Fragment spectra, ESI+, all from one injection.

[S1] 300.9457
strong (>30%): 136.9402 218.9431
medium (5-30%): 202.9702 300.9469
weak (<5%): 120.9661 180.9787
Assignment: Reads as inorganic or metal-containing ion. Elutes at 0.4 min.

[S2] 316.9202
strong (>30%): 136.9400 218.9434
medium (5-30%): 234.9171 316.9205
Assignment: Likely salt cluster ion: C4H9O8PNaK2+. Elutes at 0.4 min.

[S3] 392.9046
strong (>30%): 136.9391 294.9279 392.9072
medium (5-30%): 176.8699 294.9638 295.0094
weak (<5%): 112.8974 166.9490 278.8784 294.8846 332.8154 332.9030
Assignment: Reads as inorganic or metal-containing ion. This scan alone may not settle the call. Elutes at 0.5 min.

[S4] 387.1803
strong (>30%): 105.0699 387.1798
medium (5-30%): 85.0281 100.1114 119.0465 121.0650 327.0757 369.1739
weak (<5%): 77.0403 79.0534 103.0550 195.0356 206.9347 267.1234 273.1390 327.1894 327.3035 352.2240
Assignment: Likely formula C22H26O6 ([M+H]+, ion C22H27O6+). This scan alone may not settle the call. Elutes at 0.5 min.
Peak formulas, by exact mass: 387.1798 C22H27O6+ (precursor) | 121.0650 C8H9O+ | 105.0699 C8H9+ | 103.0550 C8H7+ | 85.0281 C4H5O2+
Structure candidates for C22H26O6 [M+H]+, most likely first: Cc1ccc(C2OC3COC(c4ccc(C)cc4)OC3C(C(O)CO)O2)cc1, p=0.46 | Cc1ccc(C2OCC(C3OC(c4ccc(C)cc4)OC3C(O)CO)O2)cc1, p=0.05 | Cc1ccc(C2OCC(C(O)C(O)C3COC(c4ccc(C)cc4)O3)O2)cc1, p=0.03 | something else, p=0.46

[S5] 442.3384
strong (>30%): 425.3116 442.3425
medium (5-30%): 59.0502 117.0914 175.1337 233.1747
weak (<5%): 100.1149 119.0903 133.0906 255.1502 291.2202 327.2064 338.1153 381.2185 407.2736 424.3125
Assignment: Losses from the precursor: NH3 to 425.3116. Low-mass fragments fit 59.0502 C3H7O+. No confident formula. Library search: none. Elutes at 0.6 min.

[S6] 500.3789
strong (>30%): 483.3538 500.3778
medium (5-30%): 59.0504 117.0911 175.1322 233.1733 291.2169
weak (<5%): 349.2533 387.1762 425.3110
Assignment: Tentatively PPG (8), CC(O)COC(C)COC(C)COC(C)COC(C)COC(C)COC(C)COC(C)CO or a related isomer (C24H50O9, [M+NH4]+). Class: Organooxygen compounds. Elutes at 0.6 min.
Peak formulas, by exact mass: 500.3778 C24H54NO9+ (precursor) | 483.3538 C24H51O9+ (NH3 lost) | 175.1322 C9H19O3+ | 117.0911 C6H13O2+ | 59.0504 C3H7O+
Structure candidates for C24H50O9 [M+NH4]+, most likely first: PPG (8), CC(O)COC(C)COC(C)COC(C)COC(C)COC(C)COC(C)COC(C)CO, p=0.20 | CC(O)COC(C)COC(C)COC(C)COCC(C)OCC(C)OCC(C)OCC(C)O, p=0.07 | OCCCOCCCOCCCOCCCOCCCOCCCOCCCOCCCO, p=0.06 | something else, p=0.67

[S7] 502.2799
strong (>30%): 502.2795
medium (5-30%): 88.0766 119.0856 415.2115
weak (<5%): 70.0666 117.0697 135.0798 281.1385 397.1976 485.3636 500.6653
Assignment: Formula candidates: C28H40NO7+ (score 0.64, explains 81%). Assuming C28H40NO7+: fragment formulas: 415.2115 C24H31O6+, 281.1385 C15H21O5+, 135.0798 C9H11O+, 119.0856 C9H11+. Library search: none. Elutes at 0.6 min.

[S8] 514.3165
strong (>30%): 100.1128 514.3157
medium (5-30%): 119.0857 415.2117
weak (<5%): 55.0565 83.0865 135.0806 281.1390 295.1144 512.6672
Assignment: Formula candidates: C30H44NO6+ (score 0.63, explains 84%). Assuming C30H44NO6+: main product ions: 415.2117 C24H31O6+, 281.1390 C15H21O5+, 135.0806 C9H11O+, 119.0857 C9H11+, 100.1128 C6H14N+, 83.0865 C6H11+. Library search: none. Elutes at 0.6 min.

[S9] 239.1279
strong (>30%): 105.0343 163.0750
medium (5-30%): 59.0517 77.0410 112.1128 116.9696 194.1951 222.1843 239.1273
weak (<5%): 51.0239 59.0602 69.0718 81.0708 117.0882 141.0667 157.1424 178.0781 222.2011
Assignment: Likely formula C13H18O4 ([M+H]+, ion C13H19O4+). Class: Benzene and substituted derivatives. This scan alone may not settle the call. Elutes at 0.6 min.
Peak formulas, by exact mass: 239.1273 C13H19O4+ (precursor) | 163.0750 C10H11O2+ (C3H8O2 lost) | 105.0343 C7H5O+ (C6H14O3 lost) | 51.0239 C4H3+ (C9H16O4 lost)
Structure candidates for C13H18O4 [M+H]+, most likely first: 1-(2-hydroxypropoxy)propan-2-yl benzoate, CC(O)COCC(C)OC(=O)c1ccccc1, p=0.16 | 1-(1-hydroxypropan-2-yloxy)propan-2-yl benzoate, CC(CO)OCC(C)OC(=O)c1ccccc1, p=0.05 | 2-(2-hydroxypropoxy)propyl benzoate, CC(O)COC(C)COC(=O)c1ccccc1, p=0.03 | 3-(3-hydroxypropoxy)propyl benzoate, O=C(OCCCOCCCO)c1ccccc1, p=0.03 | something else, p=0.73

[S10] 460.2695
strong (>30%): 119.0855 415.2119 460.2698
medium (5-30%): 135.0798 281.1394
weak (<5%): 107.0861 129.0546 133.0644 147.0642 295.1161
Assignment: Tentative composition C26H38NO6+. Elutes at 0.6 min.
Peak formulas, by exact mass: 460.2698 C26H38NO6+ (precursor) | 415.2119 C24H31O6+ (C2H7N lost) | 281.1394 C15H21O5+ (C11H17NO lost) | 135.0798 C9H11O+ | 119.0855 C9H11+

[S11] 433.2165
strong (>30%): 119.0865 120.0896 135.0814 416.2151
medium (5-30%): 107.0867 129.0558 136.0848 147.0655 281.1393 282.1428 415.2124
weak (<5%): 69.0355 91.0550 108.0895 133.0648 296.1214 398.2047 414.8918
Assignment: Low-mass fragments fit 135.0814 C9H11O+, 129.0558 C6H9O3+, 119.0865 C9H11+, 107.0867 C8H11+. Formula candidates: C19H33N2O9+ (score 0.08, explains 87%). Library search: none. Elutes at 0.6 min.

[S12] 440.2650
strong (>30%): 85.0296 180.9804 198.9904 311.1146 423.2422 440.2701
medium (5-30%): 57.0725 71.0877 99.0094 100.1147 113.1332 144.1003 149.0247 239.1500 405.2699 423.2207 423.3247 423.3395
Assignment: [M+NH4]+ of C20H38O7S, probably Docusate, CCCCC(CC)COC(=O)CC(C(=O)OCC(CC)CCCC)S(=O)(=O)O. Class: Fatty Acyls. Elutes at 0.8 min.
Peak formulas, by exact mass: 440.2701 C20H42NO7S+ (precursor) | 423.2422 C20H39O7S+ (NH3 lost) | 311.1146 C12H23O7S+ (C8H19N lost) | 239.1500 C10H23O6+ | 198.9904 C4H7O7S+ | 180.9804 C4H5O6S+ | 149.0247 C8H5O3+ | 113.1332 C8H17+ from *CC(CC)CCCC | 85.0296 C4H5O2+
Structure candidates for C20H38O7S [M+NH4]+, most likely first: Docusate, CCCCC(CC)COC(=O)CC(C(=O)OCC(CC)CCCC)S(=O)(=O)O, p=0.74 | 1,4-dioctoxy-1,4-dioxobutane-2-sulfonic acid, CCCCCCCCOC(=O)CC(C(=O)OCCCCCCCC)S(=O)(=O)O, p=0.04 | something else, p=0.22

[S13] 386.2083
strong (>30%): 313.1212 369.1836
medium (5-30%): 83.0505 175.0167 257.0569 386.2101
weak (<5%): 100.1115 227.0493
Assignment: Tentative composition C19H33NO5P+. Elutes at 0.9 min.
Peak formulas, by exact mass: 386.2101 C19H33NO5P+ (precursor) | 369.1836 C19H30O5P+ (NH3 lost) | 313.1212 C15H22O5P+ (C4H11N lost) | 257.0569 C11H14O5P+ (C8H19N lost) | 175.0167 C6H8O4P+

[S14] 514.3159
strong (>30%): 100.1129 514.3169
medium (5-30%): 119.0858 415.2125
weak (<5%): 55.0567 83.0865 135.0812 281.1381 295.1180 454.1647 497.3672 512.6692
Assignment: Low-mass fragments fit 119.0858 C9H11+, 100.1129 C6H14N+, 83.0865 C6H11+. Formula candidates: C30H44NO6+ (score 0.49, explains 85%). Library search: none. Elutes at 0.9 min.

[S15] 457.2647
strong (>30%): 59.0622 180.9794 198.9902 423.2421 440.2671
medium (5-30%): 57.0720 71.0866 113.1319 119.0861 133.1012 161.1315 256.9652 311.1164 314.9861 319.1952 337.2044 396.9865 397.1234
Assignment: Low-mass fragments fit 133.1012 C10H13+, 119.0861 C9H11+, 113.1319 C8H17+, 71.0866 C5H11+. No confident formula. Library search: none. Elutes at 0.9 min.

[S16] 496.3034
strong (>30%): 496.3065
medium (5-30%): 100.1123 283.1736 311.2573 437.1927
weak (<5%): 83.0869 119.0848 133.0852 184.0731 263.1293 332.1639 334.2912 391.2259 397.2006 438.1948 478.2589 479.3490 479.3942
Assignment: Tentative composition C23H47NO8P+. The call may need more than this one scan. Elutes at 1.0 min.
Peak formulas, by exact mass: 496.3065 C23H47NO8P+ (precursor) | 397.2006 C17H34O8P+ (C6H13N lost) | 391.2259 C19H36O6P+ (C4H11NO2 lost) | 311.2573 C19H35O3+ (C4H12NO5P lost) | 263.1293 C15H19O4+ | 184.0731 C5H15NO4P+ | 133.0852 C6H13O3+ | 119.0848 C9H11+ | 100.1123 C6H14N+ | 83.0869 C6H11+

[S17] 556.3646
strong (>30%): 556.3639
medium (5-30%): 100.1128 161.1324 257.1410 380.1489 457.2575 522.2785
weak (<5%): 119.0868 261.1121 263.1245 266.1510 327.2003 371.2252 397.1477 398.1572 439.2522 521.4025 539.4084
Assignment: Low-mass fragments fit 161.1324 C12H17+, 119.0868 C9H11+, 100.1128 C6H14N+. Formula candidates: C33H50NO6+ (score 0.15, explains 56%). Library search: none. Elutes at 1.0 min.

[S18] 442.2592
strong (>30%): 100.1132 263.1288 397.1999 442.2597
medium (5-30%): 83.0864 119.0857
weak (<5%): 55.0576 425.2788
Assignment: Formula candidates: C26H36NO5+ (score 0.63, explains 79%). Assuming C26H36NO5+: assigned ions: 397.1999 C24H29O5+, 263.1288 C15H19O4+, 119.0857 C9H11+, 100.1132 C6H14N+, 83.0864 C6H11+. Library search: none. Elutes at 1.0 min.

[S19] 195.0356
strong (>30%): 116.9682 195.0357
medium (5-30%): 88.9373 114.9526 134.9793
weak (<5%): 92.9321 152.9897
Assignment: Reads as inorganic or metal-containing ion. Elutes at 1.0 min.

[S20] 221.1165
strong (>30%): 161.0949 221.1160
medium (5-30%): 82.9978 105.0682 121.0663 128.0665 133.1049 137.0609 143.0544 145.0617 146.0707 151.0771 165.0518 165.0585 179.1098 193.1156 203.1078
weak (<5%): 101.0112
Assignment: Ion formula C13H17O3+; adduct and structure open. This scan alone may not settle the call. Elutes at 1.1 min.

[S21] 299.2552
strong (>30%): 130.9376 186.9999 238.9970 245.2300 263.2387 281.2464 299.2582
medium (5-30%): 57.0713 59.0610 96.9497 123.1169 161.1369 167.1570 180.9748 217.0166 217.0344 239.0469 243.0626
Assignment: Tentative composition C18H35O3+. Much of the strong signal is not assigned to this ion. Elutes at 1.1 min.

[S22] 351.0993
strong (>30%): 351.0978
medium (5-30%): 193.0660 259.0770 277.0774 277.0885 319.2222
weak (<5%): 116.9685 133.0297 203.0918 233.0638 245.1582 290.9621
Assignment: Ion formula C19H20KO4+; adduct and structure open. This ion alone may not settle the call. Elutes at 1.1 min.

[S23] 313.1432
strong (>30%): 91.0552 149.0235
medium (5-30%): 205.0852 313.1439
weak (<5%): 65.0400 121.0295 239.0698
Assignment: [M+H]+ of C19H20O4; probably Benzyl butyl phthalate, CCCCOC(=O)c1ccccc1C(=O)OCc1ccccc1 or a near isomer. Elutes at 1.1 min.
Peak formulas, by exact mass: 313.1439 C19H21O4+ (precursor) | 239.0698 C15H11O3+ (C4H10O lost) | 205.0852 C12H13O3+ (C7H8O lost) | 149.0235 C8H5O3+ (C11H16O lost) | 91.0552 C7H7+
Structure candidates for C19H20O4 [M+H]+, most likely first: Benzyl butyl phthalate, CCCCOC(=O)c1ccccc1C(=O)OCc1ccccc1, p=0.45 | something else, p=0.55

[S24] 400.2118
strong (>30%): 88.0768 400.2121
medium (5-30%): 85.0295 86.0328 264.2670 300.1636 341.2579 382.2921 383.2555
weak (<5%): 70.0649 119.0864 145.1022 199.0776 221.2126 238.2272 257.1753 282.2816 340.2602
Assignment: Low-mass fragments fit 88.0768 C4H10NO+, 85.0295 C4H5O2+. No confident formula. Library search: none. Elutes at 1.1 min.

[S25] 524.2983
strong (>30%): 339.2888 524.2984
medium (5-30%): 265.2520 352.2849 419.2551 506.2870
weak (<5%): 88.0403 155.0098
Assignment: A weak lead: LPS 18:1, C24H46NO9P, [M+H]+. Elutes at 1.1 min.
Peak formulas, by exact mass: 524.2984 C24H47NO9P+ (precursor) | 506.2870 C24H45NO8P+ (H2O lost) | 419.2551 C21H40O6P+ (C3H7NO3 lost) | 352.2849 C21H38NO3+ (C3H9O6P lost) | 339.2888 C21H39O3+ (C3H8NO6P lost) | 265.2520 C18H33O+ | 155.0098 C3H8O5P+

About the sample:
Species: Mus musculus
Treatment: control diet
Material: sciatic nerve
Strain: BKS (C57BLKS/J)
Genotype: wild type
Time: 36 weeks of age
Method: QTOF positive mode
Dataset: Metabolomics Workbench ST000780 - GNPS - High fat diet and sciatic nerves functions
